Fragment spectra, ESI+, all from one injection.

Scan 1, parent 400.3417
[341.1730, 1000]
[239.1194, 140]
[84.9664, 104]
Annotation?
Composition C23H46NO4+; not identified further. Some main peaks are unassigned, so the spectrum may be mixed. Elutes at 7.2 min.

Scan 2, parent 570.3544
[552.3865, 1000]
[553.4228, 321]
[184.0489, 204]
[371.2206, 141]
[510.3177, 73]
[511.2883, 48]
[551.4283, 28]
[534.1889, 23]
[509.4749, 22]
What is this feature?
Composition C30H53NO7P+; not identified further. A better scan would help confirm this. Some main peaks are unassigned, so the spectrum may be mixed. Elutes at 7.3 min.

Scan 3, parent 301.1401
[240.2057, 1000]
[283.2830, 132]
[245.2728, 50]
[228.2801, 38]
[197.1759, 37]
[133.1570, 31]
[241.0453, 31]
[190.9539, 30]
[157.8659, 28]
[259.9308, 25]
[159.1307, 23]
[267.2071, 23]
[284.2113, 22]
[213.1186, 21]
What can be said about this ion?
Composition C16H22NaO4+; not identified further. Another ion of the same compound would help confirm this. Some main peaks are unassigned, so the spectrum may be mixed. Elutes at 7.4 min.

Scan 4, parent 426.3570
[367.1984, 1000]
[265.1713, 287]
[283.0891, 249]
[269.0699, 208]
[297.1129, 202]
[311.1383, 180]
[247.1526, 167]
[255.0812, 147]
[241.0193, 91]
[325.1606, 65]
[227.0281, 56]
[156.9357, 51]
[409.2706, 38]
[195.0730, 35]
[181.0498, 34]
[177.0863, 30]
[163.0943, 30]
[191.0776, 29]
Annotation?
Ion formula probably C25H48NO4+. A better scan would help confirm this. Some main peaks are unassigned, so the spectrum may be mixed. Elutes at 7.4 min.

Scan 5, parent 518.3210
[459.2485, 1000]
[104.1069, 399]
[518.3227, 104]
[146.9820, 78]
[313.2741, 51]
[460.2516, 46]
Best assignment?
Probably LPC 16:0, C24H50NO7P, as [M+Na]+. Confidence 0.73. Elutes at 7.4 min.
Assigned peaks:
  518.3227: C24H50NNaO7P+ (precursor)
  459.2485: C21H41NaO7P+ loss of C3H9N
  313.2741: C19H37O3+
  146.9820: C2H5NaO4P+
  104.1069: C5H14NO+

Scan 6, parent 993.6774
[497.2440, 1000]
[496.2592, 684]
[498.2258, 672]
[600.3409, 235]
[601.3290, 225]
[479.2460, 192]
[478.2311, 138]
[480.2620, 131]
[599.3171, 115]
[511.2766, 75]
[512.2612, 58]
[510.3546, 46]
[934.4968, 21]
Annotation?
Ion formula probably C48H101N2O14P2+. The selected precursor is its M+2 isotope peak. Confidence 0.77. Elutes at 7.5 min.

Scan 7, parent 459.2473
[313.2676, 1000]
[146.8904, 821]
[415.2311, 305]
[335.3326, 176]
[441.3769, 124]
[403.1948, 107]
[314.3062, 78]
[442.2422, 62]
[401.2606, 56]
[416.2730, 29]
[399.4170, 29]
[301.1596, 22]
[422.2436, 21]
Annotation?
Ion formula probably C21H41NaO7P+. A better scan would help confirm this. Some main peaks are unassigned, so the spectrum may be mixed. Elutes at 7.6 min.

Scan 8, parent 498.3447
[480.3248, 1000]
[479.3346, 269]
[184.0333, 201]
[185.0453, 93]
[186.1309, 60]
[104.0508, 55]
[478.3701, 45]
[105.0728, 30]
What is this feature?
Ion formula probably C24H51NO7P+. The selected precursor is its M+2 isotope peak. Elutes at 7.7 min.

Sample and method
Organism: Homo sapiens
Acquired on: LTQ Velos ETD
Study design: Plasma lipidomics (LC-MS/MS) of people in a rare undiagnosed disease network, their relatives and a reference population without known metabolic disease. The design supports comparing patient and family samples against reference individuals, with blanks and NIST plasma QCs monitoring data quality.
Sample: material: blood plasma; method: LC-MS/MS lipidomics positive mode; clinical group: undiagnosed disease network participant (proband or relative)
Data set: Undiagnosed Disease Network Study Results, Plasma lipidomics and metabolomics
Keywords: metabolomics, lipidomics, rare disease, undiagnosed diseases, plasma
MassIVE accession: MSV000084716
